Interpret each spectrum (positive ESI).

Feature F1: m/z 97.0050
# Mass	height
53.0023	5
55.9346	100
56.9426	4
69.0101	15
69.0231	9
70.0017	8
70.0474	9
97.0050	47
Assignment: Reads as inorganic or metal-containing ion. Confidence 0.80.

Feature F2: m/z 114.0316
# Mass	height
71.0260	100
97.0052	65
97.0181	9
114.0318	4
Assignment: Precursor loses NH3 to 97.0052, HNCO to 71.0260.

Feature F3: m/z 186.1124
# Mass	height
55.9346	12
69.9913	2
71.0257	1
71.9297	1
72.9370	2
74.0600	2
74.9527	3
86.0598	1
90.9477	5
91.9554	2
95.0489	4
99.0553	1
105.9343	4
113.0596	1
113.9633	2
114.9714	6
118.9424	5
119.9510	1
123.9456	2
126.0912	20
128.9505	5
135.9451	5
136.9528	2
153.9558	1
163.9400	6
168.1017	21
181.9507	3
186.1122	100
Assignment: Likely formula C9H15NO3 ([M+H]+, ion C9H16NO3+).

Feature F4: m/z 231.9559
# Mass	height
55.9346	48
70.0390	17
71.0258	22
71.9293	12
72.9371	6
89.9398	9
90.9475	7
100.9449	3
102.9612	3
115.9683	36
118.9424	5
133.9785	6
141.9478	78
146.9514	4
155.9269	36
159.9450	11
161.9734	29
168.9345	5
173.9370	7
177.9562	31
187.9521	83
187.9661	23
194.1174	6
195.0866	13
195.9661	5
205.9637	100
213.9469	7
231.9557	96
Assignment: Reads as inorganic or metal-containing ion. Confidence 0.80.

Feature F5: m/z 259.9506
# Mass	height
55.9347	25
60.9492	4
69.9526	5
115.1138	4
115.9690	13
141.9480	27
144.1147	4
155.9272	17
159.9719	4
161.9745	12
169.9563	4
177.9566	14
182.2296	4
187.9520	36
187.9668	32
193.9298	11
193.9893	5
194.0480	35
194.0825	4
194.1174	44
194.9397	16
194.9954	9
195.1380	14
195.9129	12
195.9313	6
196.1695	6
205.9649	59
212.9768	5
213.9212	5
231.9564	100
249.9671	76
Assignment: Reads as inorganic or metal-containing ion. Confidence 0.80.

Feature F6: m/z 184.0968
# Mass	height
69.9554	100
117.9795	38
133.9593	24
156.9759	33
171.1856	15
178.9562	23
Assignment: Best ion formula, uncertain: C9H14NO3+. Some main peaks are unassigned, so the spectrum may be mixed.

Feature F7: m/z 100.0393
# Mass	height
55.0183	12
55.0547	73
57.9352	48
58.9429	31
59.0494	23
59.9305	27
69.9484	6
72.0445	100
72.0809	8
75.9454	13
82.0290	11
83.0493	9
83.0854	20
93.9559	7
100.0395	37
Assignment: Likely formula C4H5NO2 ([M+H]+, ion C4H6NO2+). Some main peaks are unassigned, so the spectrum may be mixed.

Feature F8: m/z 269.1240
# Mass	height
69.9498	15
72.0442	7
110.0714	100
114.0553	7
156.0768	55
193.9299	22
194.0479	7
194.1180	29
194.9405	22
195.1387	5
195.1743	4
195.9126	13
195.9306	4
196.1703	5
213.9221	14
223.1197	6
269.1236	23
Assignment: [M+H]+ of C11H16N4O4; best candidate, uncertain: N-Acetyl-L-carnosine, CC(=O)NCCC(=O)NC(Cc1cnc[nH]1)C(=O)O. Likely class: Carboxylic acids and derivatives. Confidence 0.51.
Peak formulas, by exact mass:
- 72.0442 = C3H6NO+
- 110.0714 = C5H8N3+
- 114.0553 = C5H8NO2+
- 156.0768 = C6H10N3O2+
- 223.1197 = C10H15N4O2+ (CH2O2 lost)
- 269.1236 = C11H17N4O4+ (precursor)
Ranked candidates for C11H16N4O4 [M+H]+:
- 0.51 N-Acetyl-L-carnosine, CC(=O)NCCC(=O)NC(Cc1cnc[nH]1)C(=O)O
- 0.05 Hydroxyprolyl-Histidine, O=C(O)C(Cc1cnc[nH]1)NC(=O)C1CC(O)CN1
- 0.03 Histidylhydroxyproline, NC(Cc1c[nH]cn1)C(=O)N1CC(O)CC1C(=O)O
- 0.41 none of these

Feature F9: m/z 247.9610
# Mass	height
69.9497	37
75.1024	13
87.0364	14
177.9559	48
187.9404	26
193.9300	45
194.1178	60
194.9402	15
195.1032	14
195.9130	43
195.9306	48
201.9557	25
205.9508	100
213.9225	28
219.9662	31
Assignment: Reads as inorganic or metal-containing ion. Confidence 0.65.

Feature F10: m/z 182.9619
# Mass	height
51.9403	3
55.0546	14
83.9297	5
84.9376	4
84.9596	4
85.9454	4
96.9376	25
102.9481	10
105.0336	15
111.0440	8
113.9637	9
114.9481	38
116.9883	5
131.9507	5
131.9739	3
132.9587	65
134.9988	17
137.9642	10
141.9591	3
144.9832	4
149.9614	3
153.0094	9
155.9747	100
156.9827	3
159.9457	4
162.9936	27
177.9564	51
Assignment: Reads as inorganic or metal-containing ion. Confidence 0.80.

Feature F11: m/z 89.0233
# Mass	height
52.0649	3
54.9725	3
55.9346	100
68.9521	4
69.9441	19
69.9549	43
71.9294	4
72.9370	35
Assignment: Likely formula C3H4O3 ([M+H]+, ion C3H5O3+). Some main peaks are unassigned, so the spectrum may be mixed.

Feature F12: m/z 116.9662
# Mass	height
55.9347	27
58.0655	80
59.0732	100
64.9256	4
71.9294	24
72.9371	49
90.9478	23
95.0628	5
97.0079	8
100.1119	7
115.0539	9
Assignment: Unknown.

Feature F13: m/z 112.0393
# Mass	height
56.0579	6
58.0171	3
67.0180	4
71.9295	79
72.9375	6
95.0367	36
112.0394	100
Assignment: Best ion formula, uncertain: C5H6NO2+.

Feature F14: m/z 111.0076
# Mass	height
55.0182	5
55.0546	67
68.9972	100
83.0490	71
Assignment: Precursor loses C2H2O to 68.9972. Fragments with one fitting formula: 55.0182 C3H3O+.

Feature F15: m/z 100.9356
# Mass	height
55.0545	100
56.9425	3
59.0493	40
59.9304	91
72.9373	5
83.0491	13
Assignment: Unassigned.
